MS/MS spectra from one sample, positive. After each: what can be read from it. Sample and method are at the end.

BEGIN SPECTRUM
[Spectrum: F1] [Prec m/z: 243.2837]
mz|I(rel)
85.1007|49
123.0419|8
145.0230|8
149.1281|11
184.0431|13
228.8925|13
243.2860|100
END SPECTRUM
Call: No confident match or formula. tR 8.8 min.

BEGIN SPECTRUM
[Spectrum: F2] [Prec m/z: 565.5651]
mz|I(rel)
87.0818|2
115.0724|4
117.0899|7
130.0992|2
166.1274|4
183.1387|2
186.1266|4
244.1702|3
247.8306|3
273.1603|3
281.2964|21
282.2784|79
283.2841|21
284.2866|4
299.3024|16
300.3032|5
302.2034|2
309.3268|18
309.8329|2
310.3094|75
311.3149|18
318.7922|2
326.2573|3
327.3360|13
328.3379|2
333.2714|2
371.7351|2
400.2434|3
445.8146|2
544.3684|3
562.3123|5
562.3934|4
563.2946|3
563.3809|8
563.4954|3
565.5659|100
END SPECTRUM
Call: [M+H]+ of C36H72N2O2; probably N-[2-(hexadecanoylamino)ethyl]octadecanamide, CCCCCCCCCCCCCCCCCC(=O)NCCNC(=O)CCCCCCCCCCCCCCC or a near isomer. Likely class: Fatty Acyls. A better scan would help confirm this. (p = 0.74). tR 8.9 min.
Structure candidates for C36H72N2O2 [M+H]+, most likely first: 0.74 N-[2-(hexadecanoylamino)ethyl]octadecanamide, CCCCCCCCCCCCCCCCCC(=O)NCCNC(=O)CCCCCCCCCCCCCCC; 0.26 not listed
Peaks: m/z 117.0899 C6H13O2+; m/z 282.2784 C18H36NO+; m/z 309.3268 C20H41N2+; m/z 310.3094 C20H40NO+; m/z 327.3360 C20H43N2O+; m/z 565.5659 C36H73N2O2+ precursor

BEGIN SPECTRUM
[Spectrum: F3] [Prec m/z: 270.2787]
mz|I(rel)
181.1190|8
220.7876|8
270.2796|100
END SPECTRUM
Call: Tentative composition C17H36NO+. A better scan would help confirm this. tR 8.9 min.

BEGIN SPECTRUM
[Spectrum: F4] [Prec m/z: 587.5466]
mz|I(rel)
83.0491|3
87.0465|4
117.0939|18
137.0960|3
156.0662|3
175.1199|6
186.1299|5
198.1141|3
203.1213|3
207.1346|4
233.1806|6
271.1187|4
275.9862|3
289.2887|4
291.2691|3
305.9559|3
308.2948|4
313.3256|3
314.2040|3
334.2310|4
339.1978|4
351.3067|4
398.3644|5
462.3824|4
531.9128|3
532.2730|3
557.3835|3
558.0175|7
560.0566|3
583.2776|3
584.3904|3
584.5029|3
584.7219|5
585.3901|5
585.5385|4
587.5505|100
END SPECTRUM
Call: Ion formula C36H72N2NaO2+; adduct and structure open. This ion alone may not settle the call. tR 9.0 min.

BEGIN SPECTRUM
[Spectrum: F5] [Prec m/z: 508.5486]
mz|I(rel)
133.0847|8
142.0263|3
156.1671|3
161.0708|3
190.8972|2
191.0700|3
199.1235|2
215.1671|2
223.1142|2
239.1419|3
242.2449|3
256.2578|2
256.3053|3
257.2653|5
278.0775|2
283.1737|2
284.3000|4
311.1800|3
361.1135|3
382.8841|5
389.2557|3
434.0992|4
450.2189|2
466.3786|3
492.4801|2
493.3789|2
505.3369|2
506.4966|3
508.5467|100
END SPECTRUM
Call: Tentative composition C34H70NO+. A better scan would help confirm this. tR 9.1 min.

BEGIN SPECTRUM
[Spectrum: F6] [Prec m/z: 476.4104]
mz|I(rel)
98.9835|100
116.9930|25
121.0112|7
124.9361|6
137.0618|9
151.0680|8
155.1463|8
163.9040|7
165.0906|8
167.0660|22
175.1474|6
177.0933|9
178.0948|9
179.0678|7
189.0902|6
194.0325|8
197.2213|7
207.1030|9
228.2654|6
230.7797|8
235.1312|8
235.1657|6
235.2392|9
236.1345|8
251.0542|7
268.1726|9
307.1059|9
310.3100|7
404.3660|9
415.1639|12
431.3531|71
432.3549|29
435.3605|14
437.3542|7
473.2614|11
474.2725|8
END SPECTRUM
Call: Tentative composition C30H54NO3+. Some main peaks are unassigned, so the spectrum may be mixed. tR 9.2 min.

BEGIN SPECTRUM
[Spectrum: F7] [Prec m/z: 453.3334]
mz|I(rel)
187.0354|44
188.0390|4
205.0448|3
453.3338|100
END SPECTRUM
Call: Tentative composition C28H46NaO3+. (p = 0.58). tR 9.2 min.
Structure candidates for C28H46O3 [M+Na]+, most likely first: 0.11 Cc1c(O)cc2c(c1C=O)OC(C)(CCCC(C)CCCC(C)CCCC(C)C)CC2; 0.10 Cc1cc(O)c(C=O)c2c1OC(C)(CCCC(C)CCCC(C)CCCC(C)C)CC2; 0.06 CC(=O)c1c(O)ccc2c1OC(C)(CCCC(C)CCCC(C)CCCC(C)C)CC2; 0.04 CC(=O)c1cc2c(cc1O)OC(C)(CCCC(C)CCCC(C)CCCC(C)C)CC2; 0.69 not listed
Peaks: m/z 187.0354 C9H8NaO3+; m/z 453.3338 C28H46NaO3+ precursor

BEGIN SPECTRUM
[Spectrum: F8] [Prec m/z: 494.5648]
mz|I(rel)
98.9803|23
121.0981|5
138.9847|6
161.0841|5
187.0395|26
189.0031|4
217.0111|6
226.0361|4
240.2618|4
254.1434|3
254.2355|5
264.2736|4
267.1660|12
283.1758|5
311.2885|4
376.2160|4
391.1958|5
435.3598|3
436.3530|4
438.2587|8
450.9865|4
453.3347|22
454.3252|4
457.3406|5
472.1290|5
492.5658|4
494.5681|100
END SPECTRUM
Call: Tentative composition C34H72N+. tR 9.3 min.

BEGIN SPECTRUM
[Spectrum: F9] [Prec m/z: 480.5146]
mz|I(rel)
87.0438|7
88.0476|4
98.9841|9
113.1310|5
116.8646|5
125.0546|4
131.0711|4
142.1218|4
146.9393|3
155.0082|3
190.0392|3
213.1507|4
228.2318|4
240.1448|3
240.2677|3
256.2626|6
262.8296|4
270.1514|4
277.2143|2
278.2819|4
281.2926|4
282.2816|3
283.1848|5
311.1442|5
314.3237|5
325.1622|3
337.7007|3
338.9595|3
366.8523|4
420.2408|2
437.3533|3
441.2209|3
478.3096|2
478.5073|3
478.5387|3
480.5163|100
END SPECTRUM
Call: Tentative composition C32H66NO+. A better scan would help confirm this. tR 9.4 min.

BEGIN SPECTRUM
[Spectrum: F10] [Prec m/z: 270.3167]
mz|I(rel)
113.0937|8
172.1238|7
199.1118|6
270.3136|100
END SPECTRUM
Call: Tentative composition C18H40N+. A better scan would help confirm this. tR 9.4 min.

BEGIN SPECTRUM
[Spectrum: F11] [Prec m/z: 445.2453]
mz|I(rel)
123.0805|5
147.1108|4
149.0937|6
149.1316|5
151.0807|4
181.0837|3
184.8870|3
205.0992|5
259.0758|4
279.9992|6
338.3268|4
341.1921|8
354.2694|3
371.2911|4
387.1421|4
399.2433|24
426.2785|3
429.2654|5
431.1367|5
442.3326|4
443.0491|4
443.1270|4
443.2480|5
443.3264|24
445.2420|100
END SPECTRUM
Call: Low-mass fragments fit 149.1316 C11H17+, 123.0805 C8H11O+. tR 9.5 min.

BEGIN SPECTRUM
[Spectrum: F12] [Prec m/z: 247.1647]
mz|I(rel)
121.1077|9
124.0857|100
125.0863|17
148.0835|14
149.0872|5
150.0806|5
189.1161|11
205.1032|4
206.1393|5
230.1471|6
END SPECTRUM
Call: Tentative composition C12H19N6+. A better scan would help confirm this. (p = 0.86). tR 9.5 min.
Peaks: m/z 124.0857 C6H10N3+ (loss of C6H9N3); m/z 206.1393 C10H16N5+ (loss of C2H3N)

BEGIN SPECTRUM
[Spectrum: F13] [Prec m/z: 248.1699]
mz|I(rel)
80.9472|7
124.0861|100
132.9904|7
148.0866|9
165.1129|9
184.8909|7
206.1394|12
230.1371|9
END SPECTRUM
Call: Tentative composition C12H19N6+. The selected precursor is its M+1 isotope peak. (p = 0.88). tR 9.6 min.

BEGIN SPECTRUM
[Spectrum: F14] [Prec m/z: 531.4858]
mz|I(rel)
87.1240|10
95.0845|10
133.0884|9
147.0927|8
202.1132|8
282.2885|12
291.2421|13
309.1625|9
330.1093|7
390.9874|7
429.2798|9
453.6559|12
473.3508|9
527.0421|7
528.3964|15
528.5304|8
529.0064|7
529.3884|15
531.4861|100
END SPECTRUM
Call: Tentative composition C32H64N2NaO2+. This ion alone may not settle the call. tR 9.7 min.

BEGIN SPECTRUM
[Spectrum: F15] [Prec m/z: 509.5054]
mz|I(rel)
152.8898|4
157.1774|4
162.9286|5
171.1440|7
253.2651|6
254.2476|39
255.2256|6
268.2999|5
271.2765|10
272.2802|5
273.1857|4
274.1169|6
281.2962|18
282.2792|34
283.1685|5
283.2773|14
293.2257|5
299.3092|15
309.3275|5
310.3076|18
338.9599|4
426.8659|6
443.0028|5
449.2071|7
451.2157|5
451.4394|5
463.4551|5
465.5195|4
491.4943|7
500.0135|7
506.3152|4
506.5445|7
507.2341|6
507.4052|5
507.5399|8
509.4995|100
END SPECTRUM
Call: Tentative composition C32H65N2O2+. A better scan would help confirm this. tR 9.7 min.

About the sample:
Species: Homo sapiens
Acquired on: maXis
Study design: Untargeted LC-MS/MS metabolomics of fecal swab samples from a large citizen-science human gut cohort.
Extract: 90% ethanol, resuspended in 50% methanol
Material: feces
Clinical group: healthy
Title: AmericanGut3K dataset
Repository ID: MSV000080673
